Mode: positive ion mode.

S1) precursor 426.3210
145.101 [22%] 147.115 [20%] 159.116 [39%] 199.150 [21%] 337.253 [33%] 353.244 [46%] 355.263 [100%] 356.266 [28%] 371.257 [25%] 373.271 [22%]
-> [M+NH4]+ of C24H40O5; probably cholic acid, CC(CCC(=O)O)C1CCC2C3C(O)CC4CC(O)CCC4(C)C3CC(O)C12C or a near isomer. tR 302 s.

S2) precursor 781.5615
120.080 [4%] 159.113 [4%] 245.153 [4%](C16H21O2+) 313.215 [6%](C21H29O2+) 314.220 [4%] 337.250 [7%] 355.262 [100%](C24H35O2+) 356.267 [16%] 373.273 [37%](C24H37O3+) 374.279 [5%]
-> The ion is C48H77O8+. This scan alone may not settle the call. (p = 0.96). tR 347 s.

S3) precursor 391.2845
105.069 [30%](C8H9+) 133.101 [34%](C10H13+) 135.116 [20%](C10H15+) 145.101 [24%](C11H13+) 147.117 [27%](C11H15+) 159.117 [69%](C12H15+) 161.132 [25%](C12H17+) 199.149 [31%] 355.265 [100%] 373.273 [26%](C24H37O3+ (loss of H2O))
-> The ion is C24H39O4+. Class: Steroids and steroid derivatives. This scan alone may not settle the call. (p = 0.98). tR 332 s.

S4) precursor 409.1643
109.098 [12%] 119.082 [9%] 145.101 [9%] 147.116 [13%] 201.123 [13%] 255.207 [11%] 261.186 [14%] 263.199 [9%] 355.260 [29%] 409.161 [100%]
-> By mass alone: 147.116 C11H15+, 145.101 C11H13+. tR 332 s.

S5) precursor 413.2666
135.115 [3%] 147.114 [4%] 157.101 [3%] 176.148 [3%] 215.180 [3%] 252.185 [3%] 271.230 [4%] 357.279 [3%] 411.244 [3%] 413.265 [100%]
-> Ion formula probably C24H38NaO4+. tR 330 s.

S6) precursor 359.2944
95.084 [38%] 107.086 [59%](C8H11+) 109.101 [49%](C8H13+) 121.102 [78%](C9H13+) 135.116 [100%](C10H15+) 149.132 [70%](C11H17+) 163.150 [43%] 177.127 [45%](C12H17O+) 177.163 [35%](C13H21+) 359.294 [36%](C24H39O2+ precursor)
-> [M+H-H2O]+ of C24H40O3; best candidate, uncertain: Lithocholic acid, CC(CCC(=O)O)C1CCC2C3CCC4CC(O)CCC4(C)C3CCC12C. Class: Steroids and steroid derivatives. (p = 0.58). tR 412 s.
Structure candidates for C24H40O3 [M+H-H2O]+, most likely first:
- Lithocholic acid, CC(CCC(=O)O)C1CCC2C3CCC4CC(O)CCC4(C)C3CCC12C 58%
- CC(CCC(=O)O)C1CCC2C3CCC4CCCC(O)C4(C)C3CCC12C 4%
- 7alpha-Hydroxy-5beta-cholan-24-oic Acid, CC(CCC(=O)O)C1CCC2C3C(O)CC4CCCCC4(C)C3CCC12C 3%
- not listed 35%

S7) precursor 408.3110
145.100 [11%](C11H13+) 147.117 [7%](C11H15+) 159.118 [10%] 185.130 [9%] 213.165 [14%] 227.179 [8%] 337.254 [8%] 355.263 [100%](C24H35O2+ (loss of 2 H2O + NH3)) 356.263 [21%] 373.271 [10%]
-> C24H42NO4+; most likely C24H38O4 as [M+NH4]+. No structure assigned. Class: Steroids and steroid derivatives. This scan alone may not settle the call. (p = 0.84). tR 346 s.
Structure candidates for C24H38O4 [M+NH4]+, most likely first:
- 3a,7k-chenodeoxy-cholic-acid, CC(CCC(=O)O)C1CCC2C3C(=O)CC4CC(O)CCC4(C)C3CCC12C 25%
- 7alpha-hydroxy-3-oxo-5beta-cholan-24-oate, CC(CCC(=O)O)C1CCC2C3C(O)CC4CC(=O)CCC4(C)C3CCC12C 17%
- 12alpha-hydroxy-3-oxo-5beta-cholan-24-oate, CC(CCC(=O)O)C1CCC2C3CCC4CC(=O)CCC4(C)C3CC(O)C12C 13%
- CC(CCC(=O)O)C1CCC2C3CC(=O)C4CC(O)CCC4(C)C3CCC12C 5%
- 12-Ketolithocholic acid, CC(CCC(=O)O)C1CCC2C3CCC4CC(O)CCC4(C)C3CC(=O)C12C 4%
- not listed 36%

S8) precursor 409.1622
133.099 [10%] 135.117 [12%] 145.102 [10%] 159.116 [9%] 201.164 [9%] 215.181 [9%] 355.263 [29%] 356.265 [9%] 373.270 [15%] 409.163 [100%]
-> Ion formula probably C22H26NaO6+. This scan alone may not settle the call. tR 314 s.

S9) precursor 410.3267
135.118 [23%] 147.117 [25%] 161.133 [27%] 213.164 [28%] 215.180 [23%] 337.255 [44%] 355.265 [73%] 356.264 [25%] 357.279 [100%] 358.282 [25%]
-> [M+NH4]+ of C24H40O4; probably Deoxycholic acid, CC(CCC(=O)O)C1CCC2C3CCC4CC(O)CCC4(C)C3CC(O)C12C or a near isomer. tR 361 s.

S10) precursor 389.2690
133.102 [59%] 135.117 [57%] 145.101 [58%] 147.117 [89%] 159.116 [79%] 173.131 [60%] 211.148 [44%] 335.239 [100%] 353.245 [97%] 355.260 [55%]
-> The ion is C24H37O4+. May be an in-source fragment. tR 306 s.

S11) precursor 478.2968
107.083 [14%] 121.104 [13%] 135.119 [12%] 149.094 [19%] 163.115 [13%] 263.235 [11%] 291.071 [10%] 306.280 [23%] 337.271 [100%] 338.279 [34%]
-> No confident match or formula. tR 374 s.

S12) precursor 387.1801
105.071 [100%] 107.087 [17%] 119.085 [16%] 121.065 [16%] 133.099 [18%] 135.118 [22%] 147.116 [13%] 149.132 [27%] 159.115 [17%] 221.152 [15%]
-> Ion formula probably C22H27O6+. tR 314 s.

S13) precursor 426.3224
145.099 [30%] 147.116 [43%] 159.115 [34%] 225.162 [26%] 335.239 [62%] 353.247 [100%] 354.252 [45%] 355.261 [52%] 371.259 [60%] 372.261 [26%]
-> Ion formula probably C24H44NO5+. This scan alone may not settle the call. Some main peaks are unassigned, so the spectrum may be mixed. tR 295 s.

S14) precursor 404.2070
91.056 [9%] 93.072 [30%] 103.054 [9%](C8H7+) 105.070 [100%](C8H9+) 106.073 [14%] 121.064 [71%](C8H9O+) 122.070 [17%] 201.134 [9%] 323.197 [9%] 353.241 [13%]
-> C22H30NO6+; most likely C22H26O6 as [M+NH4]+. No structure assigned. This scan alone may not settle the call. (p = 0.92). tR 317 s.
Structure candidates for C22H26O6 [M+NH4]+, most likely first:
- Cc1ccc(C2OC3COC(c4ccc(C)cc4)OC3C(C(O)CO)O2)cc1 41%
- Cc1ccc(C2OCC(C(O)C(O)C3COC(c4ccc(C)cc4)O3)O2)cc1 7%
- Cc1ccccc1C1OC2COC(c3ccccc3C)OC2C(C(O)CO)O1 5%
- Cc1ccc(C2OCC(C3OC(c4ccc(C)cc4)OC3C(O)CO)O2)cc1 4%
- not listed 43%

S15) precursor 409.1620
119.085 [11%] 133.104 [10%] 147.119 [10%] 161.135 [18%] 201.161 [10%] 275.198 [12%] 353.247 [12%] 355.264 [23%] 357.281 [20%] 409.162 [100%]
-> Ion formula probably C22H26NaO6+. tR 327 s.

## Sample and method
Organism or sample type: Mus musculus
Mass spectrometer: impact
Method: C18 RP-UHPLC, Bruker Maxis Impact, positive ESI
Extract: methanol-water (1:1)
Health: healthy
Material: caecum tissue
Dataset: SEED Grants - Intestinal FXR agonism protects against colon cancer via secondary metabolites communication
